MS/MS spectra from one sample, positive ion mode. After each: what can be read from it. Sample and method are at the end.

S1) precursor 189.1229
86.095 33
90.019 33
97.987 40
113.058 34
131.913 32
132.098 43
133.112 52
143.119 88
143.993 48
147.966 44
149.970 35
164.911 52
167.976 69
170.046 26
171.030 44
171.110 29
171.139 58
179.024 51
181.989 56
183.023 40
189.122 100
Ion C8H17N2O3+, likely [M+H]+ of C8H16N2O3; structure open. Some main peaks are unassigned, so the spectrum may be mixed. It comes off at 0.9 min.

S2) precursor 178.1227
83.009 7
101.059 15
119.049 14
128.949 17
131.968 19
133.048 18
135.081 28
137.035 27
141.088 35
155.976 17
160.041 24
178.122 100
Best ion formula, uncertain: C11H16NO+. A better scan would help confirm this. It comes off at 1.2 min.

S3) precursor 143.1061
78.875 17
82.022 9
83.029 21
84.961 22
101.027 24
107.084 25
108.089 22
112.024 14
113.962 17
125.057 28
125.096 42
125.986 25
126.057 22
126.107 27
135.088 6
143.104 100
Precursor loses H2O to 125.096, 2 H2O to 107.084. It comes off at 1.7 min.

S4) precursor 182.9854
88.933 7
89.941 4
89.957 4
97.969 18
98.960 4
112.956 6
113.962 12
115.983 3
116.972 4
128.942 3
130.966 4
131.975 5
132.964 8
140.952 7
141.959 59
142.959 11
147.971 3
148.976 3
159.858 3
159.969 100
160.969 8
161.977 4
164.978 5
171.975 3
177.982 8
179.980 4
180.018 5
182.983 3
Likely inorganic or metal-containing ion. (p = 0.80). It comes off at 0.8 min.

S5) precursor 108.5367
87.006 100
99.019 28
Likely inorganic or metal-containing ion. A better scan would help confirm this. (p = 0.74). It comes off at 1.5 min.

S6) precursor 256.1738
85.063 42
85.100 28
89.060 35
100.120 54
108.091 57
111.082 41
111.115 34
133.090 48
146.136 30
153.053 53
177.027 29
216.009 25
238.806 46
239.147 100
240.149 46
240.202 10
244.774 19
Best ion formula, uncertain: C10H26NO6+. A better scan would help confirm this. Some main peaks are unassigned, so the spectrum may be mixed. It comes off at 1.1 min.

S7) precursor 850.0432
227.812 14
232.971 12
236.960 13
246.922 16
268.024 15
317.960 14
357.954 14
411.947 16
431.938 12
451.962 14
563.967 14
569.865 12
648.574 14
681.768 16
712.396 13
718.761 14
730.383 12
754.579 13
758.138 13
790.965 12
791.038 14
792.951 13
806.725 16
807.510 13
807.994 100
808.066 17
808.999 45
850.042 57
Precursor loses C3H6 to 807.994, C3H9N to 790.965. It comes off at 0.8 min.

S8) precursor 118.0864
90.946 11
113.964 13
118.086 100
Best ion formula, uncertain: C5H12NO2+. A better scan would help confirm this. It comes off at 1.4 min.

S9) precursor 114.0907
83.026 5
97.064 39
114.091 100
Ion formula C6H12NO+; adduct and structure open. A better scan would help confirm this. (p = 0.94). It comes off at 1.7 min.

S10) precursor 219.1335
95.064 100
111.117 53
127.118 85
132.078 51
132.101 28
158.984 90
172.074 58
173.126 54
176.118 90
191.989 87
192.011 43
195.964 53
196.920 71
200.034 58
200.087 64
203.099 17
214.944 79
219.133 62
Ion formula C9H19N2O4+; adduct and structure open. A better scan would help confirm this. Some main peaks are unassigned, so the spectrum may be mixed. It comes off at 0.8 min.

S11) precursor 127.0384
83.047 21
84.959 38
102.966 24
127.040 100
Likely inorganic or metal-containing ion. A better scan would help confirm this. (p = 0.76). It comes off at 1.2 min.

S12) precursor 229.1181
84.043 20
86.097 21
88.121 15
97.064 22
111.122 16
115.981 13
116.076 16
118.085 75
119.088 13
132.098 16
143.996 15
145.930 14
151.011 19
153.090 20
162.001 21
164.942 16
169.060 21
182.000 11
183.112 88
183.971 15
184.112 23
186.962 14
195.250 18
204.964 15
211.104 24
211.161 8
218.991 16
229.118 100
Peaks explained: 183.112 C9H15N2O2+, 118.085 C5H12NO2+, 97.064 C6H9O+, 86.097 C5H12N+. Ion C10H17N2O4+, likely [M+H]+ of C10H16N2O4; structure open. It comes off at 1.6 min.

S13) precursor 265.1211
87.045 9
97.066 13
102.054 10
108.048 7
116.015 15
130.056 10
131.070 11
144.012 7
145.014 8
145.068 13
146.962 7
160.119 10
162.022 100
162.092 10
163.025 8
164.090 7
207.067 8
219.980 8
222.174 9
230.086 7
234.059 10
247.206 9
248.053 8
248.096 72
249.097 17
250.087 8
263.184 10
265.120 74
Best ion formula, uncertain: C10H21N2O4S+. A better scan would help confirm this. (p = 0.78). It comes off at 1.1 min.

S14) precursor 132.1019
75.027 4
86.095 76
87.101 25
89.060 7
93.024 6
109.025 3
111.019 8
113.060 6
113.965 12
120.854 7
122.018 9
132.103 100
[M+H]+ of C6H13NO2; a weak lead is Leucine, CC(C)CC(N)C(=O)O or something close to it. Likely class: Carboxylic acids and derivatives. A better scan would help confirm this. (p = 0.67). It comes off at 0.9 min.
Ranked candidates for C6H13NO2 [M+H]+: Leucine, CC(C)CC(N)C(=O)O (67%); Isoleucine, CCC(C)C(N)C(=O)O (4%); not listed (29%)

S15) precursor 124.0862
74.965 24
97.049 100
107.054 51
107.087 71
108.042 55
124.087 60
Best ion formula, uncertain: C6H10N3+. A better scan would help confirm this. Some main peaks are unassigned, so the spectrum may be mixed. It comes off at 1.6 min.

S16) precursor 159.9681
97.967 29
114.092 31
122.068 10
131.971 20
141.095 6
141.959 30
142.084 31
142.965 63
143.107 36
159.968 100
Likely inorganic or metal-containing ion. A better scan would help confirm this. (p = 0.74). It comes off at 1.6 min.

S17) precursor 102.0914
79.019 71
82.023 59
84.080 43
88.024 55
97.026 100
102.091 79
Best ion formula, uncertain: C5H12NO+. Some main peaks are unassigned, so the spectrum may be mixed. It comes off at 1.1 min.

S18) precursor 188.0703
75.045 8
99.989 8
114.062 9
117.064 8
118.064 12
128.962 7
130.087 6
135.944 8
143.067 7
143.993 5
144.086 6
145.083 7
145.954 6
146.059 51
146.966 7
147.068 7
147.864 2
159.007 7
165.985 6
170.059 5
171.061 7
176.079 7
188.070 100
Main product ions: 170.059 C11H8NO+, 146.059 C9H8NO+, 118.064 C8H8N+. Ion formula C11H10NO2+; adduct and structure open. It comes off at 1.4 min.

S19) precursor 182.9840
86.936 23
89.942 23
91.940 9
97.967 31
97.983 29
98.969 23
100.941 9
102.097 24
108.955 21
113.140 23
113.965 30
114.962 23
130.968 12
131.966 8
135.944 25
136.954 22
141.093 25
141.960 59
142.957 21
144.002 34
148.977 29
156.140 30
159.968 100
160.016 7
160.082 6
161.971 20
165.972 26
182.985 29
Likely inorganic or metal-containing ion. A better scan would help confirm this. (p = 0.78). It comes off at 1.1 min.

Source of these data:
Organism or sample type: Homo sapiens
MS platform: maXis
Material: skin swab, Armpit
Time: week 4
Method: C18 positive ESI, maXis Q-TOF
Clinical group: healthy
Treatment: common beauty products applied
Title: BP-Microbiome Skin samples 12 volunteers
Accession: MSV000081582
